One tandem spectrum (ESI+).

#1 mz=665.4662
+++ (50-100%): 183.1507 [C10H19N2O+] 211.1456 [C11H19N2O2+] 342.2422 665.4666 [C34H61N6O7+ precursor]. ++ (15-50%): 245.1884 [C15H23N3+•] 324.2320 [C22H30NO+] 343.2453. + (0-15%): 70.0656 [C4H8N+] 86.0966 [C5H12N+] 184.1539 212.1490 306.2209 [C22H28N+] 308.2000 325.2341 344.2467 421.2850 [C24H39NO5+•] 422.2905 455.3269 506.3746 534.3703 [C33H48N3O3+ loss of CH13N3O4] 552.3812 [C33H50N3O4+ loss of CH11N3O3] 553.3848.
Identity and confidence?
C34H61N6O7+; most likely C34H60N6O7 as [M+H]+. No structure assigned. A better scan would help confirm this. Confidence 0.77. Retention time: 268 s.

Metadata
Source: Mus musculus
MS platform: impact
Sample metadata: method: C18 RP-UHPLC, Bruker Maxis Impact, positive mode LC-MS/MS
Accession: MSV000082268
